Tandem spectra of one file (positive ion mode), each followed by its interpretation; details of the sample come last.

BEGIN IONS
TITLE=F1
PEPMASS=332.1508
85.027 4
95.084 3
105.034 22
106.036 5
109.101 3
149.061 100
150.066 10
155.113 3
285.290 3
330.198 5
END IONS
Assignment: Ion formula C18H22NO5+; adduct and structure open. This scan alone may not settle the call. Estimated probability 0.96. Elutes at 3.7 min.
Peak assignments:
m/z 149.061 C9H9O2+
m/z 105.034 C7H5O+

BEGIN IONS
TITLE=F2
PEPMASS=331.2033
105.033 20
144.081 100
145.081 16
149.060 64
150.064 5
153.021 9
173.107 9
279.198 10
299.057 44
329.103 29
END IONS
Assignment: Ion formula probably C19H27N2O3+. This scan alone may not settle the call. Estimated probability 0.73. Elutes at 3.3 min.
Peak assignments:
m/z 173.107 C11H13N2+
m/z 149.060 C9H9O2+
m/z 144.081 C10H10N+

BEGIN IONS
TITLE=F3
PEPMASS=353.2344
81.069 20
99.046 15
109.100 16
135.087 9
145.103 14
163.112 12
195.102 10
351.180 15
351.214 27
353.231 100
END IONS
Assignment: Low-mass fragments fit 81.069 C6H9+. Elutes at 3.8 min.

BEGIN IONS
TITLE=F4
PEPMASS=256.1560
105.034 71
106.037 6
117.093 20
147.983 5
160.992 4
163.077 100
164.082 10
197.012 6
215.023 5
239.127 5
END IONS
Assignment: Ion formula probably C13H22NO4+. Another ion of the same compound would help confirm this. Some main peaks are unassigned, so the spectrum may be mixed. Elutes at 3.6 min.

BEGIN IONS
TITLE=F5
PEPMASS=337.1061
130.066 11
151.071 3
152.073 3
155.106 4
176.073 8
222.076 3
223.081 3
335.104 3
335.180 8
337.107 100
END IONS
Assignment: Ion formula C18H18NaO5+; adduct and structure open. Another ion of the same compound would help confirm this. Elutes at 3.3 min.

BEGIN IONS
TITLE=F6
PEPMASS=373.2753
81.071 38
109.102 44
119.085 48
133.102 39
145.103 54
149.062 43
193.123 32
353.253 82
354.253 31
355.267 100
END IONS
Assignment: Ion formula C24H37O3+; adduct and structure open. Elutes at 3.8 min.

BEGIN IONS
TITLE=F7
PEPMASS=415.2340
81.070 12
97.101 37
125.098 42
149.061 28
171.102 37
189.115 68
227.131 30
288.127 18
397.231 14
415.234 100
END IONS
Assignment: Ion formula probably C21H35O8+. This scan alone may not settle the call. Elutes at 3.6 min.

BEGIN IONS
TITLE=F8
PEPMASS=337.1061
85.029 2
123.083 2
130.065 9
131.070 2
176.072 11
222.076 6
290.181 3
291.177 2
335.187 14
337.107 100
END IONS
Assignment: Ion formula C18H18NaO5+; adduct and structure open. Another ion of the same compound would help confirm this. Elutes at 3.3 min.

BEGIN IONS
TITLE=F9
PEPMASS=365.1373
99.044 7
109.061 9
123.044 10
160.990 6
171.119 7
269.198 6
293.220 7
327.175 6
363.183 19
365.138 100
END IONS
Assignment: Ion formula probably C20H22NaO5+. This scan alone may not settle the call. Elutes at 3.3 min.

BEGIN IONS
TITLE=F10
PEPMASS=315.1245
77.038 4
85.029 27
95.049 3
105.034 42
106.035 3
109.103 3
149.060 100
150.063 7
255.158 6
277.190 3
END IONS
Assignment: [M+H]+ of C18H18O5; a weak lead is Diethylene glycol dibenzoate, O=C(OCCOCCOC(=O)c1ccccc1)c1ccccc1 or something close to it. This scan alone may not settle the call. Estimated probability 0.69. Elutes at 3.4 min.
Peak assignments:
m/z 149.060 C9H9O2+
m/z 105.034 C7H5O+
m/z 85.029 C4H5O2+
Candidates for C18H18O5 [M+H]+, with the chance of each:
Diethylene glycol dibenzoate, O=C(OCCOCCOC(=O)c1ccccc1)c1ccccc1, p=0.46
other, p=0.54

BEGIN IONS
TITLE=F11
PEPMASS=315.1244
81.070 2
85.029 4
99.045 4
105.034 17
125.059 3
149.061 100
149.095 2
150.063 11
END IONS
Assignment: Likely Diethylene glycol dibenzoate, O=C(OCCOCCOC(=O)c1ccccc1)c1ccccc1 (C18H18O5, [M+H]+). Estimated probability 0.81. Elutes at 3.3 min.
Peak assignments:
m/z 149.061 C9H9O2+ (*CCOC(=O)c1ccccc1)
m/z 105.034 C7H5O+ benzoyl
m/z 99.045 C5H7O2+
Candidates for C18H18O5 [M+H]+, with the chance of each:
Diethylene glycol dibenzoate, O=C(OCCOCCOC(=O)c1ccccc1)c1ccccc1, p=0.81
other, p=0.19

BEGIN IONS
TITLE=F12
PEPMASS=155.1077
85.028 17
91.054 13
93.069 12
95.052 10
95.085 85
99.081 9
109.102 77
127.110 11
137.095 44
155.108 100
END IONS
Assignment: Ion formula C9H15O2+; adduct and structure open. This scan alone may not settle the call. Elutes at 3.4 min.

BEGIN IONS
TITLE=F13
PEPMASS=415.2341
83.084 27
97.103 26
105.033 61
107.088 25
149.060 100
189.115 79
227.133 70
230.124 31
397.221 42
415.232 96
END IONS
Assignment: Unknown. Elutes at 3.6 min.

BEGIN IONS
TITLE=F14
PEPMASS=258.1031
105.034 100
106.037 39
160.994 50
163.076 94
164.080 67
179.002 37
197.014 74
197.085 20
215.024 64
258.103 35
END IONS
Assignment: Reads as calcium adduct ion (CaC10H20NO4+). Estimated probability 0.52. Elutes at 3.6 min.

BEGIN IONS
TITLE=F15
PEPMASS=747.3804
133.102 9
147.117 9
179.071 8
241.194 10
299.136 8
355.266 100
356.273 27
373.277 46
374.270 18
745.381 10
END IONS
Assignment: Ion formula probably C36H59O16+. Class: Steroids and steroid derivatives. Estimated probability 0.58. Elutes at 3.3 min.
Peak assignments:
m/z 373.277 C24H37O3+
m/z 356.273 C24H36O2+•
m/z 355.266 C24H35O2+
m/z 299.136 C11H23O9+
m/z 179.071 C10H11O3+
m/z 147.117 C11H15+
m/z 133.102 C10H13+

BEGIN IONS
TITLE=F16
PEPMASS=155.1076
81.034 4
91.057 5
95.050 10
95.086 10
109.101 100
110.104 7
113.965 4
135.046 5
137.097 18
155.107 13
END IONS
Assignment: Ion C9H15O2+, likely [M+H]+ of C9H14O2; structure open. This scan alone may not settle the call. Estimated probability 0.91. Elutes at 3.8 min.
Peak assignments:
m/z 155.107 C9H15O2+ precursor
m/z 137.097 C9H13O+
m/z 109.101 C8H13+
m/z 95.086 C7H11+
m/z 95.050 C6H7O+
m/z 81.034 C5H5O+
Candidates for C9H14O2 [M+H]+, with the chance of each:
4-methyl-2-propan-2-yl-2,3-dihydropyran-6-one, CC1=CC(=O)OC(C(C)C)C1, p=0.34
2-nonen-4-olide, CCCCCC1C=CC(=O)O1, p=0.14
2-butan-2-yl-2,3-dihydropyran-6-one, CCC(C)C1CC=CC(=O)O1, p=0.03
2-butyl-3-methyl-2H-furan-5-one, CCCCC1OC(=O)C=C1C, p=0.03
2-(3-methylcyclohexen-1-yl)acetic acid, CC1C=C(CC(=O)O)CCC1, p=0.03
other, p=0.43

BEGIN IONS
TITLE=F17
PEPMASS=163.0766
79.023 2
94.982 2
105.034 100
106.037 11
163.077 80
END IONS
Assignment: Ion C10H11O2+, likely [M+H]+ of C10H10O2; structure open. This scan alone may not settle the call. Estimated probability 0.89. Elutes at 3.4 min.
Peak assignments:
m/z 163.077 C10H11O2+ precursor
m/z 105.034 C7H5O+
Candidates, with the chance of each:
CC(C)C(=O)c1ccc(O)c(O)c1 as [M+H-H2O]+, p=0.11
Benzoylacetone, CC(=O)CC(=O)c1ccccc1 as [M+H]+, p=0.07
Allyl benzoate, C=CCOC(=O)c1ccccc1 as [M+H]+, p=0.06
other, p=0.76

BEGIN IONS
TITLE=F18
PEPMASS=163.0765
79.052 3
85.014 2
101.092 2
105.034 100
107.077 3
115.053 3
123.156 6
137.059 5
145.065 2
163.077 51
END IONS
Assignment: Ion C10H11O2+, likely [M+H]+ of C10H10O2; structure open. This scan alone may not settle the call. Estimated probability 0.91. Elutes at 3.5 min.
Peak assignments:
m/z 163.077 C10H11O2+ precursor
m/z 105.034 C7H5O+
Candidates, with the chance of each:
CC(C)C(=O)c1ccc(O)c(O)c1 as [M+H-H2O]+, p=0.12
Benzoylacetone, CC(=O)CC(=O)c1ccccc1 as [M+H]+, p=0.08
Allyl benzoate, C=CCOC(=O)c1ccccc1 as [M+H]+, p=0.06
other, p=0.74

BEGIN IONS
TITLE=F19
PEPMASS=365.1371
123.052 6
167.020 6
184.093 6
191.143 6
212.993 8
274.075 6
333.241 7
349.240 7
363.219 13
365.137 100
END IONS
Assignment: Ion formula probably C20H22NaO5+. This scan alone may not settle the call. Elutes at 3.3 min.

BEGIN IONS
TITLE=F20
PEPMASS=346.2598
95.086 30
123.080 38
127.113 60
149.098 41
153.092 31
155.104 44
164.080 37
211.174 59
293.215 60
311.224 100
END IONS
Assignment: Ion formula probably C18H36NO5+. Some main peaks are unassigned, so the spectrum may be mixed. Elutes at 3.3 min.

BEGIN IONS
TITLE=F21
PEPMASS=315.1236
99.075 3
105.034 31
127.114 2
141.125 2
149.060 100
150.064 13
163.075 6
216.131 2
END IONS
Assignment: Tentatively Diethylene glycol dibenzoate, O=C(OCCOCCOC(=O)c1ccccc1)c1ccccc1 (C18H18O5, [M+H]+). This scan alone may not settle the call. Estimated probability 0.56. Elutes at 3.9 min.
Peak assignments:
m/z 163.075 C10H11O2+
m/z 149.060 C9H9O2+
m/z 105.034 C7H5O+
Candidates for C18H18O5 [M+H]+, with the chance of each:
Diethylene glycol dibenzoate, O=C(OCCOCCOC(=O)c1ccccc1)c1ccccc1, p=0.56
other, p=0.44

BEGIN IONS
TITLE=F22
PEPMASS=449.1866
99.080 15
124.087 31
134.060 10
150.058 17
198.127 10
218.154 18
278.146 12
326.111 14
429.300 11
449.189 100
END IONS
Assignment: Ion C21H29N4O5S+, likely [M+H]+ of C21H28N4O5S; structure open. This scan alone may not settle the call. Estimated probability 0.75. Elutes at 3.7 min.
Peak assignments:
m/z 449.189 C21H29N4O5S+ precursor
m/z 326.111 C18H18N2O2S+•
m/z 278.146 C15H22N2OS+•
m/z 218.154 C14H20NO+
m/z 134.060 C8H8NO+
m/z 124.087 C6H10N3+

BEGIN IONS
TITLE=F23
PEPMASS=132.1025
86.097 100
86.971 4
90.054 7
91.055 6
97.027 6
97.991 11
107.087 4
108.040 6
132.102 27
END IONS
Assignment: [M+H]+ of C6H13NO2; a weak lead is Leucine, CC(C)CC(N)C(=O)O or something close to it. Class: Carboxylic acids and derivatives. Estimated probability 0.52. Elutes at 3.3 min.
Peak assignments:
m/z 132.102 C6H14NO2+ precursor
m/z 86.097 C5H12N+
Candidates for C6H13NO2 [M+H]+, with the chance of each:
Leucine, CC(C)CC(N)C(=O)O, p=0.52
other, p=0.48

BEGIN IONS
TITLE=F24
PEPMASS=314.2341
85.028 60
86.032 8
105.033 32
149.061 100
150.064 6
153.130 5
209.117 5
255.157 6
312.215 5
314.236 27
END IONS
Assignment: Ion formula C17H32NO4+; adduct and structure open. Class: Fatty Acyls. This scan alone may not settle the call. Estimated probability 0.97. Elutes at 3.4 min.
Peak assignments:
m/z 314.236 C17H32NO4+ precursor
m/z 149.061 C9H9O2+
m/z 105.033 C7H5O+
m/z 85.028 C4H5O2+

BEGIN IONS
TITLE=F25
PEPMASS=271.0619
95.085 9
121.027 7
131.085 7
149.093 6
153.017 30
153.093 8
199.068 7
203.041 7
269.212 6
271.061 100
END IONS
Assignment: Ion formula C15H11O5+; adduct and structure open. This scan alone may not settle the call. Elutes at 3.4 min.

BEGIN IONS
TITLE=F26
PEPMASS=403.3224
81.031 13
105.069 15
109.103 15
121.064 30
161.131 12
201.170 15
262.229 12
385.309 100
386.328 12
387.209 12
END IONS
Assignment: Ion formula probably C26H43O3+. Elutes at 3.8 min.

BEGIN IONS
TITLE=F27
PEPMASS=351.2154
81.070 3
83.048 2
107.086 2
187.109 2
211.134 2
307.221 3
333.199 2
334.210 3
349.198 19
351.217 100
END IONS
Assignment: Ion formula probably C18H32NaO5+. This scan alone may not settle the call. Elutes at 3.3 min.

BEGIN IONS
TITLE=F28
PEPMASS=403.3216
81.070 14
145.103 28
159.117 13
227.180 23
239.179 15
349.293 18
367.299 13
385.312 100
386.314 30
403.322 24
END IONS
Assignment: [M+H-2H2O]+ of C26H46O5; a weak lead is CC(CCC(O)CCO)C1CCC2C3C(O)CC4CC(O)CCC4(C)C3CC(O)C12C or something close to it. Estimated probability 0.63. Elutes at 3.8 min.
Peak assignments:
m/z 403.322 C26H43O3+ precursor
m/z 385.312 C26H41O2+
m/z 227.180 C17H23+
m/z 159.117 C12H15+
m/z 81.070 C6H9+

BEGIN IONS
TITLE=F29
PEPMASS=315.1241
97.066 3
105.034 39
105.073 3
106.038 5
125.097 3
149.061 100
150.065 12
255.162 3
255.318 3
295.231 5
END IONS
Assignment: Tentatively Diethylene glycol dibenzoate, O=C(OCCOCCOC(=O)c1ccccc1)c1ccccc1 (C18H18O5, [M+H]+). This scan alone may not settle the call. Estimated probability 0.56. Elutes at 3.8 min.
Peak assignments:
m/z 149.061 C9H9O2+
m/z 105.034 C7H5O+
Candidates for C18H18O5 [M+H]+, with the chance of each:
Diethylene glycol dibenzoate, O=C(OCCOCCOC(=O)c1ccccc1)c1ccccc1, p=0.56
other, p=0.44

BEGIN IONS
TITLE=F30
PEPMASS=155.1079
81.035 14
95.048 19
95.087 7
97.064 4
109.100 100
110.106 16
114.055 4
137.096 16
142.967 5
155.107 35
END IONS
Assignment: Ion formula C9H15O2+; adduct and structure open. This scan alone may not settle the call. Elutes at 3.8 min.

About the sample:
Species: Homo sapiens
Mass spectrometer: maXis
Study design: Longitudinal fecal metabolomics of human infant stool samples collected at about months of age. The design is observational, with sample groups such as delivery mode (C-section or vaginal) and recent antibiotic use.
This injection: material: stool; clinical group: vaginal birth; treatment: antibiotic use within <6 months; extract: 90% EtOH
Project: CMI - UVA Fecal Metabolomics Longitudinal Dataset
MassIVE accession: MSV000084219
